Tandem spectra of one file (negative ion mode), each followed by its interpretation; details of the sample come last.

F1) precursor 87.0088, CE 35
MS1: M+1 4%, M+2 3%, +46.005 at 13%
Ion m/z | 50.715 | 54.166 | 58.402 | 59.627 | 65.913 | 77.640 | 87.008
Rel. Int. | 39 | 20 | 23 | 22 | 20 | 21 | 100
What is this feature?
Composition C3H3O3-; not identified further. This scan alone may not settle the call. Some main peaks are unassigned, so the spectrum may be mixed. RT 11.4 min.

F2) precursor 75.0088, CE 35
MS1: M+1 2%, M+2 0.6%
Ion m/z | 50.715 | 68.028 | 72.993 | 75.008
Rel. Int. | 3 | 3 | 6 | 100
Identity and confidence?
Composition C2H3O3-; not identified further. This scan alone may not settle the call. RT 11.4 min.

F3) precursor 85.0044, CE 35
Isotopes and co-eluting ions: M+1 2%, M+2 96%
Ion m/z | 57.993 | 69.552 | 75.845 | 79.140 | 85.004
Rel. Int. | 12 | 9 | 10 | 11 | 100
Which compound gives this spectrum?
Composition C2HN2O2-; not identified further. This scan alone may not settle the call. RT 11.5 min.

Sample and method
Source: Homo sapiens
Acquired on: Thermo Orbitrap Fusion Lumos Tribrid
Sample: clinical group: leukemia; material: pre-infusion CD19 CAR-T cells; method: HILIC negative mode; outcome: Short term responders; sample source: CAR-T cells
Study: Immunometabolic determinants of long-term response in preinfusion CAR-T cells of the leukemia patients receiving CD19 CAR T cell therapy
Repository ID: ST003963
